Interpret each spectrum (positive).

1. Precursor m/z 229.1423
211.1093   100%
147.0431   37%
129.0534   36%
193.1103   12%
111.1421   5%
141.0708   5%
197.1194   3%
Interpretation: Tentative composition C12H21O4+. This scan alone may not settle the call. Some main peaks are unassigned, so the spectrum may be mixed. Observed at 0.1 min.

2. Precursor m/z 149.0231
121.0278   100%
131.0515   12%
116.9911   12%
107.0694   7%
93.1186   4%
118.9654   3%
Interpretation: Tentative composition C8H5O3+. Observed at 0.4 min.
Fragment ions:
  m/z 121.0278 C7H5O2+ (loss of CO)

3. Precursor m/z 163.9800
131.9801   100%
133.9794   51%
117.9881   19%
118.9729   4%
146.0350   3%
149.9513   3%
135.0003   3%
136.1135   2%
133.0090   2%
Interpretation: Reads as inorganic or metal-containing ion. This scan alone may not settle the call. Observed at 0.4 min.

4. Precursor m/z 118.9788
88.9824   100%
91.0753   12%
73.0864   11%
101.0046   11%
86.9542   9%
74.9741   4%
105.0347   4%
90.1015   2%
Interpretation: Reads as inorganic or metal-containing ion. This scan alone may not settle the call. Observed at 0.5 min.

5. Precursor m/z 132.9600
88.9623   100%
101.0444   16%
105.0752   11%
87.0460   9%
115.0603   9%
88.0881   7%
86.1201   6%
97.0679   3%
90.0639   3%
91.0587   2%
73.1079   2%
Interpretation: Reads as inorganic or metal-containing ion. This scan alone may not settle the call. Observed at 0.5 min.

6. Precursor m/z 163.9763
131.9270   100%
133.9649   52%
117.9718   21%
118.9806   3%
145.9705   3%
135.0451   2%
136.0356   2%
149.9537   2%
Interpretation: Reads as inorganic or metal-containing ion. This scan alone may not settle the call. Observed at 0.5 min.

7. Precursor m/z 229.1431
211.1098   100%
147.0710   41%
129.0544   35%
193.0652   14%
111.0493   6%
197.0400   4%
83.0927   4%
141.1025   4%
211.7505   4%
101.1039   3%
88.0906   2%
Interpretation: Tentative composition C12H21O4+. This scan alone may not settle the call. Some main peaks are unassigned, so the spectrum may be mixed. Observed at 0.7 min.

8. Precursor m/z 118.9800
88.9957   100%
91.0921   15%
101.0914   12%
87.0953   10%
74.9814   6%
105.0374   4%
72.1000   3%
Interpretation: Reads as inorganic or metal-containing ion. This scan alone may not settle the call. Observed at 0.7 min.

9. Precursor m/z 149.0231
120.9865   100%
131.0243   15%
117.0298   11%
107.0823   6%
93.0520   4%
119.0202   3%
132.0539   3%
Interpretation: Tentative composition C8H5O3+. This scan alone may not settle the call. Some main peaks are unassigned, so the spectrum may be mixed. Observed at 1.1 min.

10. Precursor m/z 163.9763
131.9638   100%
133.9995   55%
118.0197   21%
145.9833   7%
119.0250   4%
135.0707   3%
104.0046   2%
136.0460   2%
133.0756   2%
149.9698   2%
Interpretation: Reads as inorganic or metal-containing ion. This scan alone may not settle the call. Observed at 1.1 min.

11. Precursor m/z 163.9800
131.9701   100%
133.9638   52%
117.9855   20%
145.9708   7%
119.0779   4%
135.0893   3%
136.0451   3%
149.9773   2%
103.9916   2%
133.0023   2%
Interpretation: Reads as inorganic or metal-containing ion. This scan alone may not settle the call. Observed at 1.2 min.

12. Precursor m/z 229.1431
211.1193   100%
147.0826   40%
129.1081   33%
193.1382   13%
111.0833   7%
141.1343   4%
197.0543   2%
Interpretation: Tentative composition C12H21O4+. This scan alone may not settle the call. Some main peaks are unassigned, so the spectrum may be mixed. Observed at 1.3 min.

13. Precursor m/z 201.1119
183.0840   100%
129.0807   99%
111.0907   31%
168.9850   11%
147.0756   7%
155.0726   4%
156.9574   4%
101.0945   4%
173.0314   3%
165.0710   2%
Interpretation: Tentative composition C10H17O4+. This scan alone may not settle the call. Some main peaks are unassigned, so the spectrum may be mixed. Observed at 1.3 min.

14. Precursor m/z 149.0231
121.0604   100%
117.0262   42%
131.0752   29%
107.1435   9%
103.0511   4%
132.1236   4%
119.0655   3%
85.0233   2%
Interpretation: Tentative composition C8H5O3+. This scan alone may not settle the call. Some main peaks are unassigned, so the spectrum may be mixed. Observed at 1.5 min.

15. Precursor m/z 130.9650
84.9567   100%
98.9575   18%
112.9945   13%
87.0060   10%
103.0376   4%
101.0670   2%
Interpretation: Reads as inorganic or metal-containing ion. This scan alone may not settle the call. Observed at 1.5 min.

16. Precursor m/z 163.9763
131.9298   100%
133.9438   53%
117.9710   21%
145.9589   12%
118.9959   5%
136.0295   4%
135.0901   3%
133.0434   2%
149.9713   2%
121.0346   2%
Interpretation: Reads as inorganic or metal-containing ion. Observed at 1.5 min.

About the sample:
Source: Homo sapiens
MS platform: LTQ Orbitrap Velos (Thermo Scientific)
Material: maternal plasma
Project: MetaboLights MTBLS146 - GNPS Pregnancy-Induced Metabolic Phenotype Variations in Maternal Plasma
Keywords: Homo sapiens
Accession: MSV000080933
